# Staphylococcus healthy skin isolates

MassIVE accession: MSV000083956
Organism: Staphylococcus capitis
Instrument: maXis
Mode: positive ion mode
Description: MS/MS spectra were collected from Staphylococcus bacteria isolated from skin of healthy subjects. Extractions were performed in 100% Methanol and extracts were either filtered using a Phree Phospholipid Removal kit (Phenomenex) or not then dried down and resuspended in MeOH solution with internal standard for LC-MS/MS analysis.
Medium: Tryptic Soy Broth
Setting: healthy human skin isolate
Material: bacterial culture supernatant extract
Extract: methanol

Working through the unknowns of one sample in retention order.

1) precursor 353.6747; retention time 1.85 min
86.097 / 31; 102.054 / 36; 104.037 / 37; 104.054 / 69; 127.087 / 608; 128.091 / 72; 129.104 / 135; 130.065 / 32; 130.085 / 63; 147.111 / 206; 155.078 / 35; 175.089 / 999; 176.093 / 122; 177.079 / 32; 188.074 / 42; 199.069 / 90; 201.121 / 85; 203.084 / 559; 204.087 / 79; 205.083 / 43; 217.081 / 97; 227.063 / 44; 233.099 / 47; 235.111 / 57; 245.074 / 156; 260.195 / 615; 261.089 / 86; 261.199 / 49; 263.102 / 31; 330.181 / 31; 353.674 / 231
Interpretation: By mass alone: 147.111 C6H15N2O2+, 129.104 C6H13N2O+. Formula: undetermined. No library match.

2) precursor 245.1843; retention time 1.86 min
84.077 / 19; 86.098 / 241 [C5H12N+]; 87.100 / 19; 95.063 / 15; 103.050 / 15 [C3H7N2O2+]; 116.071 / 24 [C5H10NO2+]; 129.105 / 63; 130.052 / 19; 130.063 / 16 [C9H8N+]; 130.087 / 36 [C6H12NO2+]; 131.103 / 15; 132.073 / 18; 132.087 / 15; 132.103 / 43 [C6H14NO2+]; 147.075 / 46 [C5H11N2O3+]; 147.114 / 41 [C6H15N2O2+]; 175.117 / 16; 181.135 / 19 [C10H17N2O+]; 187.101 / 22; 188.072 / 16; 198.117 / 19; 209.126 / 22; 212.137 / 15; 214.067 / 17; 214.107 / 17; 225.124 / 14; 227.111 / 18; 227.182 / 22; 228.100 / 16; 242.062 / 14; 245.184 / 999 [precursor]
Interpretation: Ion formula probably C12H25N2O3+. Likely class: Carboxylic acids and derivatives. (p = 0.61)

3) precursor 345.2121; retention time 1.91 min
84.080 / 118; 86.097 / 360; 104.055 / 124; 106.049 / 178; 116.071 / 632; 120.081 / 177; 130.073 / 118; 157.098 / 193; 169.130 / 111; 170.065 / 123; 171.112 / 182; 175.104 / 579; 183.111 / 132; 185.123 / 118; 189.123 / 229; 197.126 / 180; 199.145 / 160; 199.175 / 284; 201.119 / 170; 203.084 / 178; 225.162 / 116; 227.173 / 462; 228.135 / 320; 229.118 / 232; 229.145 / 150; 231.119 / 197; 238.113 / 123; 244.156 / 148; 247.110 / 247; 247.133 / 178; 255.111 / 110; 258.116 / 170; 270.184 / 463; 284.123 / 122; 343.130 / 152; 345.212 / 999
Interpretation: By mass alone: 116.071 C5H10NO2+, 106.049 C3H8NO3+, 86.097 C5H12N+, 84.080 C5H10N+. Often a marker: 86.097 (leucine or isoleucine immonium), 84.080 (lysine or pipecolate immonium); isomers are possible. Formula: undetermined. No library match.

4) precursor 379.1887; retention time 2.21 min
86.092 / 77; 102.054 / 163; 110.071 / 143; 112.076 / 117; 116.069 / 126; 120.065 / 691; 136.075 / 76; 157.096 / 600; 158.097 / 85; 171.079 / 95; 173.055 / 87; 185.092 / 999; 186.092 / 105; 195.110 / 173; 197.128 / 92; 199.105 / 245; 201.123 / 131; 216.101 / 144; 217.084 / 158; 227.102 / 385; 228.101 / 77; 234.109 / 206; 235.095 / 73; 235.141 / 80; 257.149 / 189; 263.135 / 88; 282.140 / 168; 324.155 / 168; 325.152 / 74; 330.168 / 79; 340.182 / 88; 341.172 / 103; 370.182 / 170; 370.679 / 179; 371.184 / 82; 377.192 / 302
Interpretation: By mass alone: 120.065 C4H10NO3+, 116.069 C5H10NO2+, 102.054 C4H8NO2+. Formula: undetermined. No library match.

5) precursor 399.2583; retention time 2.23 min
86.097 / 51 [C5H12N+]; 102.055 / 31 [C4H8NO2+]; 104.055 / 31; 116.070 / 68 [C5H10NO2+]; 129.101 / 47 [C6H13N2O+]; 169.135 / 39 [C9H17N2O+]; 171.117 / 37 [C13H15+]; 183.085 / 24; 183.147 / 79 [C10H19N2O+]; 185.160 / 49; 187.106 / 208 [C8H15N2O3+]; 188.106 / 23 [C12H14NO+]; 197.128 / 128 [C10H17N2O2+]; 200.134 / 40; 203.103 / 23 [C8H15N2O4+]; 203.140 / 99; 211.142 / 126; 212.087 / 27; 213.121 / 130; 213.162 / 93; 214.118 / 23 [C9H16N3O3+]; 215.108 / 29 [C14H15O2+]; 215.133 / 87; 217.123 / 28 [C14H17O2+]; 229.113 / 31; 229.152 / 321 [C11H21N2O3+]; 230.156 / 23; 241.133 / 22; 244.131 / 46 [C10H18N3O4+]; 244.161 / 42; 284.196 / 75 [C14H26N3O3+]; 286.179 / 55; 300.188 / 157 [C14H26N3O4+]; 397.173 / 24; 397.219 / 46; 399.259 / 999 [precursor]
Interpretation: Likely formula C19H34N4O5 ([M+H]+, ion C19H35N4O5+). Likely class: Polypeptides. A better scan would help confirm this. (p = 0.87)

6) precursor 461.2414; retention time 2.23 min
86.096 / 57 [C5H12N+]; 147.077 / 46 [C5H11N2O3+]; 171.113 / 78 [C8H15N2O2+]; 173.122 / 51; 181.097 / 126 [C9H13N2O2+]; 183.150 / 133 [C10H19N2O+]; 185.092 / 39 [C8H13N2O3+]; 185.164 / 78 [C10H21N2O+]; 187.103 / 45; 197.125 / 52 [C5H17N4O4+]; 201.103 / 87; 203.102 / 84 [C8H15N2O4+]; 211.141 / 111 [C6H19N4O4+]; 213.161 / 84; 215.136 / 116; 217.115 / 53; 219.131 / 71; 227.103 / 49 [C10H15N2O4+]; 228.131 / 50 [C10H18N3O3+]; 229.101 / 170; 229.150 / 39 [C10H21N4S+]; 230.104 / 56; 231.112 / 63 [C13H15N2O2+]; 233.143 / 56 [C9H21N4OS+]; 242.149 / 91 [C11H20N3O3+]; 243.131 / 108; 244.129 / 175 [C10H18N3O4+]; 245.109 / 57; 246.144 / 138 [C10H20N3O4+]; 247.130 / 75; 330.198 / 134; 342.184 / 183; 347.184 / 42; 356.217 / 54; 459.286 / 119; 461.242 / 999 [precursor]
Interpretation: Likely formula C20H36N4O6S ([M+H]+, ion C20H37N4O6S+). A better scan would help confirm this. (p = 0.91).
Possible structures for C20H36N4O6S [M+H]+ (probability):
- CSCCC(N)C(=O)N1CCCC1C(=O)NC(CC(C)C)C(=O)NC(C(=O)O)C(C)O (in silico) (14%)
- CCC(C)C(NC(=O)C1CCCN1C(=O)C(N)CCSC)C(=O)NC(C(=O)O)C(C)O (in silico) (5%)
- something else (81%)

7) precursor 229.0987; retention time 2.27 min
181.096 / 999 [C9H13N2O2+]; 182.099 / 86; 229.100 / 435 [precursor]
Interpretation: [M+H]+ of C10H16N2O2S; a weak lead is cyclo(methionylpropyl), CSCCC1NC(=O)C2CCCN2C1=O or something close to it. (p = 0.58).
Possible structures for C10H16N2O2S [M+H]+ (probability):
- cyclo(methionylpropyl), CSCCC1NC(=O)C2CCCN2C1=O (58%)
- something else (42%)

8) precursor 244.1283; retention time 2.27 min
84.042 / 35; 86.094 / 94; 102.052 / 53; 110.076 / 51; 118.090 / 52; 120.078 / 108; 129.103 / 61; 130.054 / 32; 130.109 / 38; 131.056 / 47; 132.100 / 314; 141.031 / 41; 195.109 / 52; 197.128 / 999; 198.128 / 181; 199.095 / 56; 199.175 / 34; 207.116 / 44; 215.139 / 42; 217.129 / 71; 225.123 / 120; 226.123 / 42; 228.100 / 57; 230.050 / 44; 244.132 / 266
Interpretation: Ion formula probably C10H18N3O4+. A better scan would help confirm this.
